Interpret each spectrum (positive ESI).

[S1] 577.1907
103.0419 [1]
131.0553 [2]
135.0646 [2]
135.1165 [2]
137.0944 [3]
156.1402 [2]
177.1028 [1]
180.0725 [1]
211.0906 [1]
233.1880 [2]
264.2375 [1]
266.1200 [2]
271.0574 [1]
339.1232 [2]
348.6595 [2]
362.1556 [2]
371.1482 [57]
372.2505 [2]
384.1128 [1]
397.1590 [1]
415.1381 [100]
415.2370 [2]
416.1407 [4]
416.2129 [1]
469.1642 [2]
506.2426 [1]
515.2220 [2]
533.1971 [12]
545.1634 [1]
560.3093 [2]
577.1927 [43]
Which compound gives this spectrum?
Tentative composition C26H34NaO13+. Retention time: 1.5 min.
Fragment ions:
  577.1927 precursor
  533.1971 C25H34NaO11+ (CO2 lost)

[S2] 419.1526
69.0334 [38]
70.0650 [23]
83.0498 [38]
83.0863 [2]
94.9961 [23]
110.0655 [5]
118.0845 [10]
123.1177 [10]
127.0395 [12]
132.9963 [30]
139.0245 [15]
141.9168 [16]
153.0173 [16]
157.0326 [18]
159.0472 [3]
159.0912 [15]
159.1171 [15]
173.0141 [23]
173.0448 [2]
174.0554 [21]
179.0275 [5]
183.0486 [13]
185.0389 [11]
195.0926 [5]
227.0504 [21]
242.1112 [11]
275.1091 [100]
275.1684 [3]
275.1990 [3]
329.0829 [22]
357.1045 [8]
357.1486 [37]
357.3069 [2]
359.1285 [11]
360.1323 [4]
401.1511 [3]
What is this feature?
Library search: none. No formula scored well. Neutral losses: C2H4O2 to 359.1285. By mass alone: 159.1171 C12H15+, 123.1177 C9H15+, 83.0498 C5H7O+, 70.0650 C4H8N+. Retention time: 0.8 min.

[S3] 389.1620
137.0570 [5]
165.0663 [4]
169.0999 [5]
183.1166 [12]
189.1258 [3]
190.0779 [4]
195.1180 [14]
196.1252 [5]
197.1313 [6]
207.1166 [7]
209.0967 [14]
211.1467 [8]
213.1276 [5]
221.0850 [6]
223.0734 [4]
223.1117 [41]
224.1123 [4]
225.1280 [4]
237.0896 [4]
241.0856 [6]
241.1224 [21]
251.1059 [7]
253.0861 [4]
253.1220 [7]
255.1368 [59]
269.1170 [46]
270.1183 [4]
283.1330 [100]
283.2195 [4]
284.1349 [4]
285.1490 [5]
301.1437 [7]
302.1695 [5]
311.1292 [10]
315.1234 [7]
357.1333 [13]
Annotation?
Probably not a sample metabolite as such: calcium adduct ion, CaC18H27N3O4+. Retention time: 1.6 min.

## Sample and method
Source: Thapsia garganica
Preparation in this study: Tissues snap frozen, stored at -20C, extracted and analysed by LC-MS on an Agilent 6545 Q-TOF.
Dataset: Thapsia Chemical Defense
